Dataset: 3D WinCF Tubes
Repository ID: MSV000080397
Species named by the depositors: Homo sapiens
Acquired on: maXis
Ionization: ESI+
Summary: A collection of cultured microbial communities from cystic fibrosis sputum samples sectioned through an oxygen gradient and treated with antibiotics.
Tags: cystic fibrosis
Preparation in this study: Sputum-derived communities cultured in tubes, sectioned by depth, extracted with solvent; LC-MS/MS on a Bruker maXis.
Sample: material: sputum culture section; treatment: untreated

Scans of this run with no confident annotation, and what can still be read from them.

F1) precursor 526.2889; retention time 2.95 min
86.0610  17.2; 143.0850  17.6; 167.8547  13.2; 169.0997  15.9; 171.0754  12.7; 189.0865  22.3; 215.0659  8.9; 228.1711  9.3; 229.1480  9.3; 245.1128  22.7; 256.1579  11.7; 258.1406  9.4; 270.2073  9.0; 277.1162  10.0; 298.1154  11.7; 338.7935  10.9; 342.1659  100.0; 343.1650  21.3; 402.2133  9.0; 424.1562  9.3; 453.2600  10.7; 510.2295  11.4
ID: Fragments with one fitting formula: 143.0850 C11H11+, 86.0610 C4H8NO+. No confident formula. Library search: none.

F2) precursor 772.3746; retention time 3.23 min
136.0785  16.3; 183.1920  17.1; 187.1113  15.2 "C13H15O+"; 208.8901  17.8; 211.1421  43.4; 212.1464  19.1; 227.1144  18.3; 245.0767  19.6; 260.0992  16.0 "C8H14N5O5+"; 303.1029  16.8; 317.2210  15.8 "C19H29N2O2+"; 340.1874  16.3; 358.1950  100.0; 359.1907  24.5; 397.1627  15.8; 415.1918  41.1; 470.2435  15.5 "C17H36N5O10+"; 483.2469  16.8; 512.2292  21.2; 687.2255  16.5; 714.2770  17.1; 772.3686  89.6 "precursor"
ID: Ion C33H54N7O14+, likely [M+H]+ of C33H53N7O14; structure open. This scan alone may not settle the call.

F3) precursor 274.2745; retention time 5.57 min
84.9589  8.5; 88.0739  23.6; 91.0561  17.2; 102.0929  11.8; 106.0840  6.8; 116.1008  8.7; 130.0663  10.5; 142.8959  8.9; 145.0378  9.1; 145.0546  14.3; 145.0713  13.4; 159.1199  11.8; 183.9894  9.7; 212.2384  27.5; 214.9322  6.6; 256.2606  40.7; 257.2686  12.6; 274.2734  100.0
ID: Ion formula C16H36NO2+; adduct and structure open.

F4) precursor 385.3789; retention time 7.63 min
81.0704  16.1 "C6H9+"; 93.0702  14.3 "C7H9+"; 123.1288  9.6; 161.1347  7.2; 164.9317  13.5; 172.9041  13.5; 173.0035  9.2; 173.9381  7.8; 175.1620  12.9; 187.1059  12.3; 207.0983  11.4; 219.0756  9.0; 229.1273  11.2; 275.2203  8.2; 282.2527  10.0; 291.1620  7.4; 319.6971  11.5; 320.8675  8.2; 324.3256  100.0 "C21H42NO+"; 325.3322  23.5; 326.3278  8.0; 368.3386  9.0
ID: Tentative composition C23H49N2O2+. This scan alone may not settle the call.
Ranked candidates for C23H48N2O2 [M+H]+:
  31% N,N-dimethyl-3-(octadecanoylamino)propan-1-amine oxide, CCCCCCCCCCCCCCCCCC(=O)NCCC[N+](C)(C)[O-]
  69% not listed

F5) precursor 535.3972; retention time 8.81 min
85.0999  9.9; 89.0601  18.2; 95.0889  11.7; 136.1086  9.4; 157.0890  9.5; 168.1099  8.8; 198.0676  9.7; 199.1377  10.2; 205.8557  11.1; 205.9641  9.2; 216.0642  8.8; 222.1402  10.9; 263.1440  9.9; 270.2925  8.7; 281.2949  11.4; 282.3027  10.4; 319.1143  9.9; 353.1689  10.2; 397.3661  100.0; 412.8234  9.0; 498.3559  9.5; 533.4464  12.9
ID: Fragments with one fitting formula: 89.0601 C4H9O2+, 85.0999 C6H13+. Often a marker: 89.0601 (polyethylene glycol unit); isomers are possible. No confident formula. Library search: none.

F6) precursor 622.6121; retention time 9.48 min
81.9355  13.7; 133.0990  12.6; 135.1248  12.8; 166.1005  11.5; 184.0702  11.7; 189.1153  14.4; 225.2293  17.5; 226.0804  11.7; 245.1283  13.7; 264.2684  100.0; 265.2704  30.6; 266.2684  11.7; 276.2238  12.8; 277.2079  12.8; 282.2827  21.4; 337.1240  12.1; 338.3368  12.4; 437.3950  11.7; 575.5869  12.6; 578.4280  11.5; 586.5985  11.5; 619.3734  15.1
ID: Likely the lipid Cer 40:1;O2 (C40H79NO3, [M+H]+). Some main peaks are unassigned, so the spectrum may be mixed.

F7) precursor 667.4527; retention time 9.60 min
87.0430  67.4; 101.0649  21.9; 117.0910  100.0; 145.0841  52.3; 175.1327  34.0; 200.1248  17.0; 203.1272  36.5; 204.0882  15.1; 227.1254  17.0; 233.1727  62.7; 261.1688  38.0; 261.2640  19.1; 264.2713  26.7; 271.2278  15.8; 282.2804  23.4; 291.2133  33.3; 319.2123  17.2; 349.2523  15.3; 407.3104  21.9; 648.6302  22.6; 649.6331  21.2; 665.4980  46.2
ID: Fragments with one fitting formula: 87.0430 C4H7O2+. No confident formula. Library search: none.

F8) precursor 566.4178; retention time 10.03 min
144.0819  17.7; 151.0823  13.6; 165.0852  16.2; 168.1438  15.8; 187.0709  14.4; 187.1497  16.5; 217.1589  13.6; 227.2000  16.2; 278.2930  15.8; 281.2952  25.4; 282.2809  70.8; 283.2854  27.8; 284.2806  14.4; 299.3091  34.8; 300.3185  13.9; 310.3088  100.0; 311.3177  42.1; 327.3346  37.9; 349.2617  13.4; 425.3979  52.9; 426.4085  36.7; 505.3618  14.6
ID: Tentative composition C29H61NO7P+.

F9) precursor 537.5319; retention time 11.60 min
68.0362  5.9; 87.0417  5.9; 121.0660  7.0; 147.0698  6.8; 167.0597  5.8; 254.2854  9.3 "C17H36N+"; 262.2532  8.5 "C18H32N+"; 264.2721  14.7; 265.2652  8.8 "C17H33N2+"; 280.6913  5.9; 281.2940  33.0 "C18H37N2+"; 282.2781  100.0 "C18H36NO+"; 283.2812  39.5; 284.2948  8.6 "C18H38NO+"; 297.2269  7.1; 299.0612  10.8; 299.3028  16.6 "C18H39N2O+"; 310.3133  9.0; 325.3547  6.0 "C21H45N2+"; 344.9717  6.3; 458.3481  6.0; 523.2700  6.3
ID: Tentative composition C34H69N2O2+. This scan alone may not settle the call.
Ranked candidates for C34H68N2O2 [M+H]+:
  28% N-[2-(hexadecanoylamino)ethyl]hexadecanamide, CCCCCCCCCCCCCCCC(=O)NCCNC(=O)CCCCCCCCCCCCCCC
  4% 2-hexyl-N-[2-(2-hexyldecanoylamino)ethyl]decanamide, CCCCCCCCC(CCCCCC)C(=O)NCCNC(=O)C(CCCCCC)CCCCCCCC
  68% not listed

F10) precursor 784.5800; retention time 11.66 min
87.0448  11.7 "C4H7O2+"; 95.0840  11.5 "C7H11+"; 109.1049  10.5; 118.0951  10.6; 124.0866  12.6; 124.9957  10.6; 146.9814  29.4; 184.0725  100.0; 185.0736  18.8; 482.3614  14.8 "C24H53NO6P+"; 482.3919  13.7 "C25H57NO5P+"; 575.4976  10.9; 576.5264  11.1; 577.5214  11.2 "C37H69O4+"; 597.4937  16.1; 599.4999  16.3 "C39H67O4+"; 601.5264  10.8 "C36H74O4P+"; 721.4775  19.1; 780.5546  14.3; 781.5739  16.9; 782.5684  14.3; 784.5771  14.3 "precursor"
ID: A weak lead: PC 36:3, C44H82NO8P, [M+H]+.

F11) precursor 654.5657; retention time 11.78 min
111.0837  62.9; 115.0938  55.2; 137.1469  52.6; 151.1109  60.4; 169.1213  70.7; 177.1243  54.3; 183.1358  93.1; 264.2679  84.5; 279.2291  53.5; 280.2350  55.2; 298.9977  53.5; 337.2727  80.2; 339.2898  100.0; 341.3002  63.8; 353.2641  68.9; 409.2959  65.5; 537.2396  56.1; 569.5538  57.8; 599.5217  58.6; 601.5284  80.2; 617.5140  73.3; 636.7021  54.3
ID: Tentative composition C39H76NO6+.

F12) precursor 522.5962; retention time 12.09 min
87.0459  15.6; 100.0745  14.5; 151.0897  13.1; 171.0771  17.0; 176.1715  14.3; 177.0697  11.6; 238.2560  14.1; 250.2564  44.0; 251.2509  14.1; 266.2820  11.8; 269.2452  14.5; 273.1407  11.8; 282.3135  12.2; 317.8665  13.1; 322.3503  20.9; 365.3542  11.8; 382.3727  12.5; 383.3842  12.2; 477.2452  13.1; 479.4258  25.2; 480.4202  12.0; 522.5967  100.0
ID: Tentative composition C36H76N+. Some main peaks are unassigned, so the spectrum may be mixed.

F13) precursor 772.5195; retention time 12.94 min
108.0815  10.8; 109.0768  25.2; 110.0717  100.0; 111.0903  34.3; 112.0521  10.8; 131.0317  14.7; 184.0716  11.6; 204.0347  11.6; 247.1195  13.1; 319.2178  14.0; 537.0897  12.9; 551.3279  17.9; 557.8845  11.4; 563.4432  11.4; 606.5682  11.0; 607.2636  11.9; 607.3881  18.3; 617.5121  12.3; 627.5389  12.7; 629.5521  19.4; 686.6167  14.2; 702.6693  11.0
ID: Fragments with one fitting formula: 109.0768 C6H9N2+, 108.0815 C7H10N+. No confident formula. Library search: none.

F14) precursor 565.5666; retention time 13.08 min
89.0565  13.1; 144.1128  13.4; 199.1548  15.0; 228.2226  16.2; 240.2665  13.1 "C16H34N+"; 271.2349  18.1 "C15H31N2O2+"; 273.2126  15.0; 281.2977  20.5; 282.2793  81.4 "C18H36NO+"; 284.2912  12.6; 292.2670  15.0; 294.9428  13.1; 299.3024  25.0 "C18H39N2O+"; 300.3132  13.6; 309.2702  12.4; 310.3092  100.0 "C20H40NO+"; 311.3067  22.9 "C19H39N2O+"; 327.3462  13.1; 328.3441  29.3; 479.5226  15.0; 537.5272  17.2; 545.2885  12.4
ID: Tentative composition C36H73N2O2+. The call may need more than this one scan.
Ranked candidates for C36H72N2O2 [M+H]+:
  11% N-[2-(hexadecanoylamino)ethyl]octadecanamide, CCCCCCCCCCCCCCCCCC(=O)NCCNC(=O)CCCCCCCCCCCCCCC
  5% CCCCCCCCCCCCCCCC(=O)NCCN(CC)C(=O)CCCCCCCCCCCCCCC (in silico)
  84% not listed

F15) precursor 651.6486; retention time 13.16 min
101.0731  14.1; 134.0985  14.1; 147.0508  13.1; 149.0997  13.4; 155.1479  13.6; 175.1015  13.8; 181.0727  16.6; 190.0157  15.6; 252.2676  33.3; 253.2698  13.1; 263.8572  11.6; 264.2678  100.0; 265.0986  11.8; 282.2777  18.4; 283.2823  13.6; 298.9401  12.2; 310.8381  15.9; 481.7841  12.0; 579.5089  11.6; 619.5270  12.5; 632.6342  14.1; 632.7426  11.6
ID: Tentative composition C42H84NO3+. The selected precursor is its M+1 isotope peak.
